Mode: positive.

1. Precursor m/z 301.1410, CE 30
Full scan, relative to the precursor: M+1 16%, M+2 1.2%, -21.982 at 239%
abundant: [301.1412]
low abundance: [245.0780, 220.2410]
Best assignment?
Ion formula probably C16H22NaO4+. This scan alone may not settle the call. Observed at 2.9 min.

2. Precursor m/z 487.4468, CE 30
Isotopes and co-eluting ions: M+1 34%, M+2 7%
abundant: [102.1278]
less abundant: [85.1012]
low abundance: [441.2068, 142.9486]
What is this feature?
Ion formula probably C28H59N2O4+. Observed at 2.9 min.
Fragment ions: 102.1278 C6H16N+; 85.1012 C6H13+
Possible structures for C14H29NO2 [2M+H]+ (probability): CCCCCCNC(=O)CCCCCCCO (in silico): 12%; not listed: 88%

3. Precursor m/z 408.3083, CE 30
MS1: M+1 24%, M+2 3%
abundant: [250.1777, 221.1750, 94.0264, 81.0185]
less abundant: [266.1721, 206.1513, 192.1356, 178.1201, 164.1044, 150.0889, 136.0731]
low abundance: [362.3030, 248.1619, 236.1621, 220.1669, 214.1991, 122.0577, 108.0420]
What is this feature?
Formula candidates: C22H43NNaO4+ (score 0.53, explains 97%). The first would be C22H43NO4 as [M+Na]+. Assuming C22H43NNaO4+: fragment formulas: 362.3030 C21H41NNaO2+, 266.1721 C13H25NNaO3+, 250.1777 C13H25NNaO2+, 248.1619 C13H23NNaO2+, 236.1621 C12H23NNaO2+, 221.1750 C11H25O4+, 220.1669 C12H23NNaO+, 206.1513 C11H21NNaO+, 192.1356 C10H19NNaO+, 178.1201 C9H17NNaO+, 164.1044 C8H15NNaO+, 150.0889 C7H13NNaO+, 136.0731 C6H11NNaO+, 122.0577 C5H9NNaO+, 108.0420 C4H7NNaO+, 94.0264 C3H5NNaO+, 81.0185 CH5O4+. Observed at 2.9 min.

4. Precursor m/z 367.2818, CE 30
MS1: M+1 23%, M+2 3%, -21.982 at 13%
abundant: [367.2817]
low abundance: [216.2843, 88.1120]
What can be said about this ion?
Composition C20H40NaO4+; not identified further. This ion alone may not settle the call. Observed at 2.9 min.

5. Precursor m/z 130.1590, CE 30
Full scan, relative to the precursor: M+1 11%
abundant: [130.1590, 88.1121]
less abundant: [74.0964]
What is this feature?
Composition C8H20N+; not identified further. Likely class: Organonitrogen compounds. Observed at 3.0 min.
Fragment ions: 130.1590 precursor; 88.1121 C5H14N+ loss of C3H6; 74.0964 C4H12N+ loss of C4H8

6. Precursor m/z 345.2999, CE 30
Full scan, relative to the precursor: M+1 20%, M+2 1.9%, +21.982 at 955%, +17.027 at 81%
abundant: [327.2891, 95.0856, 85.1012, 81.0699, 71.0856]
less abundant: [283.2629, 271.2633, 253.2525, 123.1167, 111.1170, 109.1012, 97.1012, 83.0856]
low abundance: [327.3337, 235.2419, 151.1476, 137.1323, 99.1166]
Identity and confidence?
Probably MG 17:0, C20H40O4, as [M+H]+. Observed at 3.0 min.
Fragment ions: 327.2891 C20H39O3+ loss of H2O; 283.2629 C18H35O2+ loss of C2H6O2; 271.2633 C17H35O2+ loss of C3H6O2; 253.2525 C17H33O+ loss of C3H8O3; 235.2419 C17H31+ loss of C3H10O4; 151.1476 C11H19+ loss of C9H22O4; 137.1323 C10H17+; 123.1167 C9H15+; 111.1170 C8H15+; 109.1012 C8H13+; 97.1012 C7H13+; 95.0856 C7H11+; 85.1012 C6H13+; 83.0856 C6H11+; 81.0699 C6H9+; 71.0856 C5H11+

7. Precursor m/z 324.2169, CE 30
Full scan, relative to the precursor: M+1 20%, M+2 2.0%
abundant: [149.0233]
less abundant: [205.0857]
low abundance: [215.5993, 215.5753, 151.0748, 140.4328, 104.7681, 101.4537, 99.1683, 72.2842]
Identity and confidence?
Composition C18H30NO4+; not identified further. Likely class: Benzene and substituted derivatives. Observed at 3.0 min.
Fragment ions: 149.0233 C8H5O3+ loss of C10H25NO
Possible structures for C18H26O4 [M+NH4]+ (probability): Dipentyl phthalate, CCCCCOC(=O)c1ccccc1C(=O)OCCCCC: 10%; not listed: 90%

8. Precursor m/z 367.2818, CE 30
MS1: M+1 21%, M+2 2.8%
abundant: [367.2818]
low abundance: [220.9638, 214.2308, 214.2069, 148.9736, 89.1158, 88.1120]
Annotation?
Composition C20H40NaO4+; not identified further. This ion alone may not settle the call. Observed at 3.0 min.

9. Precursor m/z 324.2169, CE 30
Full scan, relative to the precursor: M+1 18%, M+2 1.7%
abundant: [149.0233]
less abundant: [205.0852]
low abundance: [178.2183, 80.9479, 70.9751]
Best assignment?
Ion C18H30NO4+, likely [M+NH4]+ of C18H26O4; structure open. Likely class: Benzene and substituted derivatives. Observed at 3.0 min.
Fragment ions: 149.0233 C8H5O3+ loss of C10H25NO
Possible structures for C18H26O4 [M+NH4]+ (probability): 1-O-butyl 2-O-hexyl benzene-1,2-dicarboxylate, CCCCCCOC(=O)c1ccccc1C(=O)OCCCC: 12%; not listed: 88%

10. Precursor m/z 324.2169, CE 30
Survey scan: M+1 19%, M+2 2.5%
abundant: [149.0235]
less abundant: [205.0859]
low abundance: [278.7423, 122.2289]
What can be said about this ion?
Composition C18H30NO4+; not identified further. Likely class: Benzene and substituted derivatives. Observed at 3.1 min.
Fragment ions: 149.0235 C8H5O3+ loss of C10H25NO

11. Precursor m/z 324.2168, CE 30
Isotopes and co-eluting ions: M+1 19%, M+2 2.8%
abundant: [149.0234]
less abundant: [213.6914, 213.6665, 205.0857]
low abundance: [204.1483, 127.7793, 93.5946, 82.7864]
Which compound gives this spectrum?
Composition C18H30NO4+; not identified further. Likely class: Benzene and substituted derivatives. Observed at 3.1 min.
Fragment ions: 149.0234 C8H5O3+ loss of C10H25NO

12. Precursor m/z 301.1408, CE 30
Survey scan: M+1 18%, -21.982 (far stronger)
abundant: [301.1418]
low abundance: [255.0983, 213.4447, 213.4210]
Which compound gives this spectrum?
Composition C16H22NaO4+; not identified further. This scan alone may not settle the call. Observed at 3.1 min.

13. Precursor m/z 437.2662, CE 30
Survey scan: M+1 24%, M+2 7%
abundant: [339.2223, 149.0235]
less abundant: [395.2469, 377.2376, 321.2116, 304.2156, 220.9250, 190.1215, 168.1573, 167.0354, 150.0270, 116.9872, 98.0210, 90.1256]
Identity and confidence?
Composition C23H42KO5+; not identified further. This ion alone may not settle the call. Observed at 3.1 min.

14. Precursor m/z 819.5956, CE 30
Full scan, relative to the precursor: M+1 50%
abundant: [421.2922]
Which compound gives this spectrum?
Ion formula probably C46H84NaO10+. Observed at 3.1 min.
Fragment ions: 421.2922 C23H42NaO5+

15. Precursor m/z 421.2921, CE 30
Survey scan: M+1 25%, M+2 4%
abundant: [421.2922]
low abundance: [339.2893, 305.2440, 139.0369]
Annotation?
Ion formula probably C23H42NaO5+. Observed at 3.1 min.
Fragment ions: 421.2922 precursor; 339.2893 C21H39O3+ loss of C2H3NaO2; 139.0369 C5H8NaO3+

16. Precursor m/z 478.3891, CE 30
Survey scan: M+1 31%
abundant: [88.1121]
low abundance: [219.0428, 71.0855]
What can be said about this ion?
Composition C29H52NO4+; not identified further. Likely class: Steroids and steroid derivatives. Observed at 3.2 min.
Fragment ions: 88.1121 C5H14N+; 71.0855 C5H11+

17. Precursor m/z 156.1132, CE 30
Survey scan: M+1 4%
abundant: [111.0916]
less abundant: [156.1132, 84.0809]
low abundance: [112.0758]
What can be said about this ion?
Ion C7H14N3O+, likely [M+H]+ of C7H13N3O; structure open. Likely class: Carboxylic acids and derivatives. Observed at 3.2 min.
Fragment ions: 156.1132 precursor; 112.0758 C6H10NO+ loss of CH4N2; 111.0916 C6H11N2+ loss of CH3NO; 84.0809 C5H10N+ loss of C2H4N2O

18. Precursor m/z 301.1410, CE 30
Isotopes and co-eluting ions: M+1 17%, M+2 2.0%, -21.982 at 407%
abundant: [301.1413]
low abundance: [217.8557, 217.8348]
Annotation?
Composition C16H22NaO4+; not identified further. This scan alone may not settle the call. Observed at 3.2 min.

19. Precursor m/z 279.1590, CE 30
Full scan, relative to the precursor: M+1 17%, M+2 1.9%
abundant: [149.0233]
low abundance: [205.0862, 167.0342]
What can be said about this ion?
Ion C16H23O4+, likely [M+H]+ of C16H22O4; structure open. Likely class: Benzene and substituted derivatives. Observed at 3.2 min.
Fragment ions: 149.0233 C8H5O3+ loss of C8H18O
Possible structures for C16H22O4 [M+H]+ (probability): Dibutyl phthalate, CCCCOC(=O)c1ccccc1C(=O)OCCCC: 44%; Diisobutyl phthalate, CC(C)COC(=O)c1ccccc1C(=O)OCC(C)C: 10%; Octyl hydrogen phthalate, CCCCCCCCOC(=O)c1ccccc1C(=O)O: 7%; not listed: 39%

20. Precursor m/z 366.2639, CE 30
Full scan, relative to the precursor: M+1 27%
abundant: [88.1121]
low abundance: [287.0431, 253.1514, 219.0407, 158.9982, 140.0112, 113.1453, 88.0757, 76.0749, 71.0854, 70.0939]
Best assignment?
Ion formula probably C21H36NO4+. Observed at 3.3 min.
Fragment ions: 88.1121 C5H14N+; 71.0854 C5H11+

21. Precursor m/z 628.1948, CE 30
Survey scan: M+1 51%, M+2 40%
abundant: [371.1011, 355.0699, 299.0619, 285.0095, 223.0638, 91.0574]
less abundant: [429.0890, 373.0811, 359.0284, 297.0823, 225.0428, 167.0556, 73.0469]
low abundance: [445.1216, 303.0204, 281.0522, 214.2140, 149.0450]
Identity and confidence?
Reads as siloxane background ion. Observed at 3.3 min.

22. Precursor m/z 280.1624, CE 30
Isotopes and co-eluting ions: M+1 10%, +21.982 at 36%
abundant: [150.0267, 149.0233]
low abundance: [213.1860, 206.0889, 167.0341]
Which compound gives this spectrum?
Composition C16H23O4+; not identified further. Likely class: Benzene and substituted derivatives. The selected precursor is its M+1 isotope peak. Observed at 3.4 min.

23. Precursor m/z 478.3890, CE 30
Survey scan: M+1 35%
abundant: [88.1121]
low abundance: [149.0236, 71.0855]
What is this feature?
Ion formula probably C29H52NO4+. Observed at 3.4 min.
Fragment ions: 88.1121 C5H14N+

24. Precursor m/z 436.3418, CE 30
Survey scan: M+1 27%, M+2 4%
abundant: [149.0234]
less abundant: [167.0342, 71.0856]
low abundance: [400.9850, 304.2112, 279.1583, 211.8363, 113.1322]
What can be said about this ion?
Ion C26H46NO4+, likely [M+NH4]+ of C26H42O4; structure open. Likely class: Benzene and substituted derivatives. Observed at 3.4 min.
Fragment ions: 167.0342 C8H7O4+; 149.0234 C8H5O3+; 71.0856 C5H11+
Possible structures for C26H42O4 [M+NH4]+ (probability): Dinonyl phthalate, CCCCCCCCCOC(=O)c1ccccc1C(=O)OCCCCCCCCC: 11%; Octyl decyl phthalate, CCCCCCCCCCOC(=O)c1ccccc1C(=O)OCCCCCCCC: 5%; 1-O-heptyl 2-O-undecyl benzene-1,2-dicarboxylate, CCCCCCCCCCCOC(=O)c1ccccc1C(=O)OCCCCCCC: 4%; bis(2-ethylheptyl) benzene-1,2-dicarboxylate, CCCCCC(CC)COC(=O)c1ccccc1C(=O)OCC(CC)CCCCC: 3%; not listed: 77%

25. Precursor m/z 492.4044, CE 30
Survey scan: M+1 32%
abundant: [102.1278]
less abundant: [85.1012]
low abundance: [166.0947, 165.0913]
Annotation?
Ion formula probably C30H54NO4+. Observed at 3.4 min.
Fragment ions: 102.1278 C6H16N+; 85.1012 C6H13+

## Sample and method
Sample origin: Homo sapiens
Acquired on: Thermo Q Exactive HF hybrid Orbitrap
Study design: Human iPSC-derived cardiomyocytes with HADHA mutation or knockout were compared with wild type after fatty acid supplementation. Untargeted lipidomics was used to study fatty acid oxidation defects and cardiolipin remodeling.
Sample metadata: mass range: lowmz; time: 12 days; method: reversed phase C18, positive mode; material: iPSC-derived cardiomyocytes; treatment: fatty acid supplementation; genotype: HADHA mutant
Data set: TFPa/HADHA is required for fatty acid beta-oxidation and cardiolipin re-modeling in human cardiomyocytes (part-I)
